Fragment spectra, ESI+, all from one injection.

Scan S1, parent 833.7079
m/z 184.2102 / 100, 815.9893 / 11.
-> Best ion formula, uncertain: C47H98N2O7P+. A better scan would help confirm this. Much of the strong signal is not assigned to this ion. tR 3753 s.

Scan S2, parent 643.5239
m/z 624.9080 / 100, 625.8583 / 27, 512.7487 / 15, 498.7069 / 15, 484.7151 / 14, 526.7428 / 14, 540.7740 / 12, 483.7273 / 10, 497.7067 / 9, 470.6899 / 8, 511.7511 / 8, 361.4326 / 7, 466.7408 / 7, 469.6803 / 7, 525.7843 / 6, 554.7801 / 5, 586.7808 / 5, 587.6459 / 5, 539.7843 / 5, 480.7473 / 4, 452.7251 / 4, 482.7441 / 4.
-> Ion formula C39H72NaO5+; adduct and structure open. A better scan would help confirm this. tR 3744 s.

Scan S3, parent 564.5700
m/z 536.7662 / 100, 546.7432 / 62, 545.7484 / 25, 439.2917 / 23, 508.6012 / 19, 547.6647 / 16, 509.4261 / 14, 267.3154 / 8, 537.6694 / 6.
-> Ion formula C37H74NO2+; adduct and structure open. A better scan would help confirm this. Much of the strong signal is not assigned to this ion. tR 3751 s.

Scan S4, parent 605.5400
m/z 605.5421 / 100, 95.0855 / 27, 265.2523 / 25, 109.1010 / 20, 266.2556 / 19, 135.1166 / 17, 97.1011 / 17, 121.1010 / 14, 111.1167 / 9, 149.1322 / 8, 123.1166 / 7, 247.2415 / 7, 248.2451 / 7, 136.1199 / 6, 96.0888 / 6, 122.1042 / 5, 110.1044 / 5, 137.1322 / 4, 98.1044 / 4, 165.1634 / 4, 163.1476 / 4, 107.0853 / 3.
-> Low-mass fragments fit 165.1634 C12H21+, 163.1476 C12H19+, 149.1322 C11H17+, 137.1322 C10H17+, 135.1166 C10H15+, 123.1166 C9H15+, 121.1010 C9H13+, 111.1167 C8H15+, 109.1010 C8H13+, 107.0853 C8H11+, 97.1011 C7H13+, 95.0855 C7H11+. Tentative formulas, best first: C39H74O2P+ 0.81. The first would be C39H73O2P as [M+H]+. tR 3742 s.

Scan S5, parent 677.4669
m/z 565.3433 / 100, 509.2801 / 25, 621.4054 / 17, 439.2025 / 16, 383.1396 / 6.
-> Best ion formula, uncertain: C43H66O4P+. Estimated probability 0.52. tR 3731 s.
Assigned peaks: 621.4054 C39H58O4P+ loss of C4H8; 565.3433 C35H50O4P+; 509.2801 C31H42O4P+; 439.2025 C26H32O4P+; 383.1396 C22H24O4P+

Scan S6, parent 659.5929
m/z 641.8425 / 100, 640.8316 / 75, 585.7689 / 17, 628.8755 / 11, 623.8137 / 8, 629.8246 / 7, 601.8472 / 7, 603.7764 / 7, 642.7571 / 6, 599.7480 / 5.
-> Ion formula C43H79O4+; adduct and structure open. A better scan would help confirm this. Much of the strong signal is not assigned to this ion. tR 3742 s.

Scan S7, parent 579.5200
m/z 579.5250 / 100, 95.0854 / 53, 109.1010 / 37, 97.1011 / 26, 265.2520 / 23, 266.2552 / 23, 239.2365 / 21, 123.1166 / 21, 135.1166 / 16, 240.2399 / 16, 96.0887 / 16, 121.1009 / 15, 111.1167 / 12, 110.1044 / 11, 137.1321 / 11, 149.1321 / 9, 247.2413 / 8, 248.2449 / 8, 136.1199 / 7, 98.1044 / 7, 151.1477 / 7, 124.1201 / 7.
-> Low-mass fragments fit 151.1477 C11H19+, 149.1321 C11H17+, 137.1321 C10H17+, 135.1166 C10H15+, 123.1166 C9H15+, 121.1009 C9H13+, 111.1167 C8H15+, 109.1010 C8H13+, 97.1011 C7H13+, 95.0854 C7H11+. tR 3725 s.

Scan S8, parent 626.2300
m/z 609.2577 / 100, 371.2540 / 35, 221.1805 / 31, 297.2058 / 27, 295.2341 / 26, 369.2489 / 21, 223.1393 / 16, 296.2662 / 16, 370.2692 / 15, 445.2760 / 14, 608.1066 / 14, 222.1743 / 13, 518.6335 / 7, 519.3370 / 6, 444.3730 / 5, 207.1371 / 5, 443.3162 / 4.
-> Reads as siloxane background ion. A better scan would help confirm this. Estimated probability 0.93. tR 3734 s.

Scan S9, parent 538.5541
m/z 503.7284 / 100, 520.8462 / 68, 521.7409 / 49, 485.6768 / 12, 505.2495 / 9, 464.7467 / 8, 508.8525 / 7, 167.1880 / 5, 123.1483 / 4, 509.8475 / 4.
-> Ion formula C35H72NO2+; adduct and structure open. A better scan would help confirm this. tR 3749 s.

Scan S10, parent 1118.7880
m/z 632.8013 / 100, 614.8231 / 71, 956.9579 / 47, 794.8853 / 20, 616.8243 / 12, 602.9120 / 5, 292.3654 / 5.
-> Ion formula C60H112NO17+; adduct and structure open. A better scan would help confirm this. Much of the strong signal is not assigned to this ion. tR 3731 s.

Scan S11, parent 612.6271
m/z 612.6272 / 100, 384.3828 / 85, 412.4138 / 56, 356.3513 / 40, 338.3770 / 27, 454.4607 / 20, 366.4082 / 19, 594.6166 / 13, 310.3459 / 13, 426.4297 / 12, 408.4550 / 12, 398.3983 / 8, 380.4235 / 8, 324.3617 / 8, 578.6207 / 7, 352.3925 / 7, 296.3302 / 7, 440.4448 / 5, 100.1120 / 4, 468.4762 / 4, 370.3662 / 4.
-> Best ion formula, uncertain: C39H82NO3+. Estimated probability 0.77. tR 3738 s.
Assigned peaks: 612.6272 C39H82NO3+ precursor; 594.6166 C39H80NO2+ loss of H2O; 468.4762 C30H62NO2+; 454.4607 C29H60NO2+; 440.4448 C28H58NO2+; 426.4297 C27H56NO2+; 412.4138 C26H54NO2+; 408.4550 C28H58N+; 398.3983 C25H52NO2+; 384.3828 C24H50NO2+; 380.4235 C26H54N+; 370.3662 C23H48NO2+; 366.4082 C25H52N+; 356.3513 C22H46NO2+; 352.3925 C24H50N+; 338.3770 C23H48N+; 324.3617 C22H46N+; 310.3459 C21H44N+; 296.3302 C20H42N+; 100.1120 C6H14N+

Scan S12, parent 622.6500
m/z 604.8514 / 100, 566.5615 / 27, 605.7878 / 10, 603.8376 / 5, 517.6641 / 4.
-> Reads as inorganic or metal-containing ion. A better scan would help confirm this. Estimated probability 0.78. tR 3751 s.

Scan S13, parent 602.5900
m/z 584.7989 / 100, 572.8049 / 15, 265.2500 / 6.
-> Reads as inorganic or metal-containing ion. A better scan would help confirm this. Estimated probability 0.78. tR 3734 s.

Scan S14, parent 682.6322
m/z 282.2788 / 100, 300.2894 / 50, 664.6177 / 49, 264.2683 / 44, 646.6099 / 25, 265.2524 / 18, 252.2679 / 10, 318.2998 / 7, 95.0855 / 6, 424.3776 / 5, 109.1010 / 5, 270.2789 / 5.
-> A weak lead: Cer 42:1;O4, C42H83NO5, [M+H]+. Estimated probability 0.55. tR 3740 s.
Assigned peaks: 646.6099 C42H80NO3+ loss of 2 H2O; 424.3776 C26H50NO3+; 318.2998 C18H40NO3+; 300.2894 C18H38NO2+; 282.2788 C18H36NO+; 270.2789 C17H36NO+; 265.2524 C18H33O+; 264.2683 C18H34N+; 252.2679 C17H34N+; 109.1010 C8H13+; 95.0855 C7H11+

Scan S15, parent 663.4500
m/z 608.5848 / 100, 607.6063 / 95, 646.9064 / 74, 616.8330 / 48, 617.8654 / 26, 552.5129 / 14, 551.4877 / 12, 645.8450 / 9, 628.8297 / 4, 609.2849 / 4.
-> Best ion formula, uncertain: C42H64O4P+. A better scan would help confirm this. Much of the strong signal is not assigned to this ion. tR 3744 s.

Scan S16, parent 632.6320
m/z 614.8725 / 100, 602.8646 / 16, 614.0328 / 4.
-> Ion formula C42H82NO2+; adduct and structure open. A better scan would help confirm this. Much of the strong signal is not assigned to this ion. tR 3739 s.

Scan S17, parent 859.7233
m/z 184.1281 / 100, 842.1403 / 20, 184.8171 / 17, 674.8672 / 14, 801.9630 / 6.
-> Best ion formula, uncertain: C49H100N2O7P+. A better scan would help confirm this. Much of the strong signal is not assigned to this ion. tR 3747 s.

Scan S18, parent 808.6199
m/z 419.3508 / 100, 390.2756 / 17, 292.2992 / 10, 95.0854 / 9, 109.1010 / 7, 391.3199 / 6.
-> Best ion formula, uncertain: C47H87NO7P+. Likely class: Glycerophospholipids. Estimated probability 0.83. tR 3746 s.
Assigned peaks: 419.3508 C27H47O3+; 391.3199 C25H43O3+; 390.2756 C20H41NO4P+; 292.2992 C20H38N+; 109.1010 C8H13+; 95.0854 C7H11+

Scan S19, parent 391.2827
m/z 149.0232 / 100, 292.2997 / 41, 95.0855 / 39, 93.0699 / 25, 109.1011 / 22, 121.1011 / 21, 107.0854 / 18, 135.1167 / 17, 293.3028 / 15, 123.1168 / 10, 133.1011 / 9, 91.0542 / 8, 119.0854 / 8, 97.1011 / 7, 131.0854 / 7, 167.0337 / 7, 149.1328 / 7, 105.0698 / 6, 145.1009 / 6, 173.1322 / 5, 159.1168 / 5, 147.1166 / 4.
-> Ion C24H39O4+, likely [M+H]+ of C24H38O4; structure open. Estimated probability 0.75. tR 3757 s.
Assigned peaks: 173.1322 C13H17+; 167.0337 C8H7O4+; 159.1168 C12H15+; 149.1328 C11H17+; 149.0232 C8H5O3+; 147.1166 C11H15+; 145.1009 C11H13+; 135.1167 C10H15+; 133.1011 C10H13+; 131.0854 C10H11+; 123.1168 C9H15+; 121.1011 C9H13+; 119.0854 C9H11+; 109.1011 C8H13+; 107.0854 C8H11+; 105.0698 C8H9+; 97.1011 C7H13+; 95.0855 C7H11+; 93.0699 C7H9+; 91.0542 C7H7+

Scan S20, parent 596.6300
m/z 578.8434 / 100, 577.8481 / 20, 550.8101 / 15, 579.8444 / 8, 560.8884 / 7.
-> Reads as inorganic or metal-containing ion. A better scan would help confirm this. Estimated probability 0.78. tR 3727 s.

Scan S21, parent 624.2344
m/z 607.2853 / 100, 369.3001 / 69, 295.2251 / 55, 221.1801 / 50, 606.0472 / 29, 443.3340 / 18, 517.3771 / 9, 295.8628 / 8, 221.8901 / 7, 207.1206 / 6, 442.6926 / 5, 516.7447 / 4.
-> Reads as siloxane background ion. A better scan would help confirm this. Estimated probability 0.93. tR 3730 s.

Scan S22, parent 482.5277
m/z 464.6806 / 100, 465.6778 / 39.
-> Ion formula C32H68NO+; adduct and structure open. A better scan would help confirm this. tR 3736 s.

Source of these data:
Sample origin: Homo sapiens
Mass spectrometer: LTQ Orbitrap Velos
Sample metadata: material: primary human airway epithelial cells; treatment: icMERS-CoV infection; time: 48 h; method: lipidomics LC-MS/MS positive mode, HSS T3 column, LTQ Orbitrap Velos
Project: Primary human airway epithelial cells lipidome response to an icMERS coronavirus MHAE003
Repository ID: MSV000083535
